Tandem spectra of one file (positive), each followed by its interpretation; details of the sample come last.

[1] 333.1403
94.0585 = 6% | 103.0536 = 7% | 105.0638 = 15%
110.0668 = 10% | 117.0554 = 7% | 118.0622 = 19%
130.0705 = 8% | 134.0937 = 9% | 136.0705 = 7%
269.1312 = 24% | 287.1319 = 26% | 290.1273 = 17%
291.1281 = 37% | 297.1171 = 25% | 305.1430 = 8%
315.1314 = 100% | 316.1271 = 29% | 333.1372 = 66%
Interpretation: Losses from the precursor: H2O to 315.1314, 2 H2O to 297.1171, C2H2O to 291.1281. Formula candidates: C12H21N4O7+, score 0.14. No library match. tR 428 s.

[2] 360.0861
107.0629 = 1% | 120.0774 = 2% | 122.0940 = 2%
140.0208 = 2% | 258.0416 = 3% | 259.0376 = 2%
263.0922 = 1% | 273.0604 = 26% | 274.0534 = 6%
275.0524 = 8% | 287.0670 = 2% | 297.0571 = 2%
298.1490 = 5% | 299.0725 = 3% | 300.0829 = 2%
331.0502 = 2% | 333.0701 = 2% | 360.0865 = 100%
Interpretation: Tentative composition C18H16ClFN3O2+. Another ion of the same compound would help confirm this. Estimated probability 0.53. tR 428 s.
Fragment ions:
  m/z 360.0865 C18H16ClFN3O2+ precursor
  m/z 299.0725 C17H13ClFN2+ loss of CH3NO2
  m/z 297.0571 C17H11ClFN2+ loss of CH5NO2
  m/z 274.0534 C14H10ClFN3+ loss of C4H6O2
  m/z 273.0604 C15H11ClFN2+ loss of C3H5NO2
  m/z 120.0774 C3H10N3O2+

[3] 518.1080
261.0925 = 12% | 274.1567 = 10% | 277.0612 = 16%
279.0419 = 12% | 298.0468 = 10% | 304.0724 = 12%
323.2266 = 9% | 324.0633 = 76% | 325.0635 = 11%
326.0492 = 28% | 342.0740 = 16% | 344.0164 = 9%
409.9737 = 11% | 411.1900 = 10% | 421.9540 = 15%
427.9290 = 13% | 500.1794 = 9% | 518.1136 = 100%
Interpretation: Tentative composition C24H22ClFN3O7+. Estimated probability 0.58. tR 417 s.
Fragment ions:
  m/z 518.1136 C24H22ClFN3O7+ precursor
  m/z 326.0492 C17H10ClFN3O+
Chance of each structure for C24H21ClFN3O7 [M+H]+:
  1-hydroxymidazolam beta-glucuronide, O=C(O)C1OC(OCc2ncc3n2-c2ccc(Cl)cc2C(c2ccccc2F)=NC3)C(O)C(O)C1O (0.44)
  none of these (0.56)

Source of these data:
Source: Homo sapiens
Mass spectrometer: micrOTOF-Q II
Run details: extract: acetonitrile-methanol (1:1); method: reverse phase C18, ESI positive, micrOTOF-Q II; clinical group: COVID-19 (SARS-CoV-2), hospitalized; material: blood
Title: Randomized clinical trial for the treatment of moderate to severe cases of the disease caused by the new coronavirus-2019 with chloroquine and placebo versus chloroquine and colchicine
